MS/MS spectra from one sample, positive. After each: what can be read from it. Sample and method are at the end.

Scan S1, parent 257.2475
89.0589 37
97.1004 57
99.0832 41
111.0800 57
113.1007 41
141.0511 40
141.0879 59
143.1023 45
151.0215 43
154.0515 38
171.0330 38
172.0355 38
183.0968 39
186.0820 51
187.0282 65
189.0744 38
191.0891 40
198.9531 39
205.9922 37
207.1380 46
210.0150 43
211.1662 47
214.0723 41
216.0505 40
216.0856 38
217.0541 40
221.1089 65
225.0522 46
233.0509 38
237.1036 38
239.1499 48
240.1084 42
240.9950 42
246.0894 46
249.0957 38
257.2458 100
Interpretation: Best ion formula, uncertain: C16H33O2+. Much of the strong signal is not assigned to this ion. RT = 1.1 min

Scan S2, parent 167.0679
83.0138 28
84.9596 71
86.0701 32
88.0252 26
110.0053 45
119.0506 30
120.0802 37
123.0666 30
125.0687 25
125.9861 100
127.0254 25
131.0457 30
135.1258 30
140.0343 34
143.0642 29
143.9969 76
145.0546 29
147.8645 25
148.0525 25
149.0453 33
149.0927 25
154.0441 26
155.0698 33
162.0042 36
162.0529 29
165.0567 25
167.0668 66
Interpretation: Mass differences fit 2 H2O to 131.0457. RT = 1.1 min

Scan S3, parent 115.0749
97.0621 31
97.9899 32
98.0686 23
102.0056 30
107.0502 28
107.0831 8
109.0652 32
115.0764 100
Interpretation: Best ion formula, uncertain: C6H11O2+. This scan alone may not settle the call. RT = 1.1 min

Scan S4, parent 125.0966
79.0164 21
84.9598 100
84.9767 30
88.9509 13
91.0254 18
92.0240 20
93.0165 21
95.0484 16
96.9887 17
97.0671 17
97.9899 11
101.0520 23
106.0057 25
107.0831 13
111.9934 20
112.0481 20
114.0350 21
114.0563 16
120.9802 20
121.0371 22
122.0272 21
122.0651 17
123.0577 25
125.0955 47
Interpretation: Best ion formula, uncertain: C8H13O+. Much of the strong signal is not assigned to this ion. RT = 1.1 min

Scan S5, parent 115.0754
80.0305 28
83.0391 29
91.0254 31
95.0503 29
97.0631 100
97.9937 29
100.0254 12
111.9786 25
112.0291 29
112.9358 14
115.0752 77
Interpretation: Best ion formula, uncertain: C6H11O2+. This scan alone may not settle the call. RT = 1.1 min

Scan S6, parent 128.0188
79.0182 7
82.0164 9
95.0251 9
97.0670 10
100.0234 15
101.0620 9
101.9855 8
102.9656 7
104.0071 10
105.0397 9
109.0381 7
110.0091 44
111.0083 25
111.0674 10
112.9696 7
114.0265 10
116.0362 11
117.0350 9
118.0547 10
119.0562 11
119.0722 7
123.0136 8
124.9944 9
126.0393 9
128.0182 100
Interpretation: Mass differences fit H2O to 110.0091, CO to 100.0234. Low-mass fragments fit 79.0182 C5H3O+. RT = 1.1 min

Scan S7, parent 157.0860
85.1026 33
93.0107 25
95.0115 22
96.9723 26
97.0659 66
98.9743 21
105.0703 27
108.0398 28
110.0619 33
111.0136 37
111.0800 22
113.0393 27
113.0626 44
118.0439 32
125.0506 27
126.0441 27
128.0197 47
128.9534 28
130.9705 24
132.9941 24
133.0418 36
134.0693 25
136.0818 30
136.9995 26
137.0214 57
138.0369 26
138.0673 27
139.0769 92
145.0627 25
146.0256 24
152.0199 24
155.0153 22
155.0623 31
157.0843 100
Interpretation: Mass differences fit CH5N to 126.0441, CH2O2 to 111.0800. Low-mass fragments fit 105.0703 C8H9+. RT = 1.1 min

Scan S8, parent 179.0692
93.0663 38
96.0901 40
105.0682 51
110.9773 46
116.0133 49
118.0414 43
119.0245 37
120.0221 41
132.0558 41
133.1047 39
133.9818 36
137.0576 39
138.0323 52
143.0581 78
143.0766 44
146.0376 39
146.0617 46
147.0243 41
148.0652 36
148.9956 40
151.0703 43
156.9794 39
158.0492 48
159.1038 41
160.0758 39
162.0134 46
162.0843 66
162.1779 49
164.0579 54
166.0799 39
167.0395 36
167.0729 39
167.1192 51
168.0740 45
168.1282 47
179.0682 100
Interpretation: Best ion formula, uncertain: C8H12NaO3+. Another ion of the same compound would help confirm this. Much of the strong signal is not assigned to this ion. RT = 1.1 min

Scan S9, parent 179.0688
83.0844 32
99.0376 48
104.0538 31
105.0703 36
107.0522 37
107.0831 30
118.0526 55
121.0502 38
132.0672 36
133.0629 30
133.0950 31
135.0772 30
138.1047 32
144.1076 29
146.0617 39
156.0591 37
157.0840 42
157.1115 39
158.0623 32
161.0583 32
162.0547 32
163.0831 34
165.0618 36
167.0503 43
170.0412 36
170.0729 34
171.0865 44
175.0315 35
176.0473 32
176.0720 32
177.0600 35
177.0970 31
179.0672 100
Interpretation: Best ion formula, uncertain: C8H12NaO3+. Another ion of the same compound would help confirm this. Much of the strong signal is not assigned to this ion. RT = 1.2 min

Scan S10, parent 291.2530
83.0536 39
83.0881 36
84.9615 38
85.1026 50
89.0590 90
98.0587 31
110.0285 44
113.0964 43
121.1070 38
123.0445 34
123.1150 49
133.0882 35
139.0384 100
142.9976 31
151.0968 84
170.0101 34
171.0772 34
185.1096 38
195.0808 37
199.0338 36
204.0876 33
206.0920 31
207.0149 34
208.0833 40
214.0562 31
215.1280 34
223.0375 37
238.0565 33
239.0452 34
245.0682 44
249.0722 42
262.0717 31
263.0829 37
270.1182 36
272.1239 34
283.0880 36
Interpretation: Best ion formula, uncertain: C16H35O4+. Much of the strong signal is not assigned to this ion. RT = 1.2 min

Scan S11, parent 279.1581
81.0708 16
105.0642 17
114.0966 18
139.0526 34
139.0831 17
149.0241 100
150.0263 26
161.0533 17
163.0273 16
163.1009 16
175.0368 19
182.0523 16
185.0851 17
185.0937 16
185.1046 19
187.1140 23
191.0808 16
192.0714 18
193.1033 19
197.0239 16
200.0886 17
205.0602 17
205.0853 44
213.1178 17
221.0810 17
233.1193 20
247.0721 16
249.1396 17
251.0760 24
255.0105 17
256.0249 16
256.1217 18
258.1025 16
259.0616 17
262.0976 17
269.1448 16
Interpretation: The ion is C16H23O4+. This scan alone may not settle the call. Much of the strong signal is not assigned to this ion. RT = 1.2 min

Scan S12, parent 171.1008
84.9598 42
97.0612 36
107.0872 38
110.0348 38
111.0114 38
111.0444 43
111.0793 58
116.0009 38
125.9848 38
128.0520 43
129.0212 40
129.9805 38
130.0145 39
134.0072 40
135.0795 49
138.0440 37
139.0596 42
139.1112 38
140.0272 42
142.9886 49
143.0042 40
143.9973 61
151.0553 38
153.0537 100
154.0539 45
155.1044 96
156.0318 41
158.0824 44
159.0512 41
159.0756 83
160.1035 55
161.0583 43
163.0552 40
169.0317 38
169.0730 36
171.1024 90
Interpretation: The ion is C9H15O3+. This scan alone may not settle the call. Much of the strong signal is not assigned to this ion. RT = 1.2 min

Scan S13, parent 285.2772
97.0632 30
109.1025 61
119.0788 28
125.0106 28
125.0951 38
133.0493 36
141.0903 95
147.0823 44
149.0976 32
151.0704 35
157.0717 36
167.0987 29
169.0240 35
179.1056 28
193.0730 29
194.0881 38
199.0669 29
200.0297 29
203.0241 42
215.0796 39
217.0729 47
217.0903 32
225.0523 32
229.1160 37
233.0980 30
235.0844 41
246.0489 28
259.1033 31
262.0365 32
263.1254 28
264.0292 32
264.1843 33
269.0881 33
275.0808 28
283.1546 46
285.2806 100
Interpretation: Best ion formula, uncertain: C18H37O2+. This scan alone may not settle the call. Much of the strong signal is not assigned to this ion. RT = 1.2 min

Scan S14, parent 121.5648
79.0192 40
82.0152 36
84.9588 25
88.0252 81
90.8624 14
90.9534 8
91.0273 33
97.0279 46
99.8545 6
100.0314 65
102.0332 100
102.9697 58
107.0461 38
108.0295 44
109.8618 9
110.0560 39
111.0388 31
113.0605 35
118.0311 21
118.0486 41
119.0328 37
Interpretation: Unassigned. RT = 1.2 min

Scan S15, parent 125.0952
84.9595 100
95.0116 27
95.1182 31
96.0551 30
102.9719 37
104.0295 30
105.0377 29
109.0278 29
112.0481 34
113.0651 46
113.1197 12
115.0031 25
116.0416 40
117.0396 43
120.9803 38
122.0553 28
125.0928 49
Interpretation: Low-mass fragments fit 96.0551 C4H6N3+. RT = 1.2 min

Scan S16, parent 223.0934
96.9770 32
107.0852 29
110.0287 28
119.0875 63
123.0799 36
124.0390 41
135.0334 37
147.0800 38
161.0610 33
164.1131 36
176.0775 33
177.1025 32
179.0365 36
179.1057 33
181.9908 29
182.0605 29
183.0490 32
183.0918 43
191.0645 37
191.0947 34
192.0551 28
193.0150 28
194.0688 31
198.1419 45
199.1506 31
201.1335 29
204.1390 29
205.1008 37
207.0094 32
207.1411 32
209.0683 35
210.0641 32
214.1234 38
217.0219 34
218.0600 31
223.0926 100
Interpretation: Best ion formula, uncertain: C10H16NaO4+. This scan alone may not settle the call. Much of the strong signal is not assigned to this ion. RT = 1.2 min

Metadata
Listed for the study as a whole: Homo sapiens, environmental samples
Acquired on: maXis
Preparation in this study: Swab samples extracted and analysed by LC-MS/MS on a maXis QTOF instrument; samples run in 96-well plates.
Material: house wall surface
Data set: Amazon skin and environmental samples
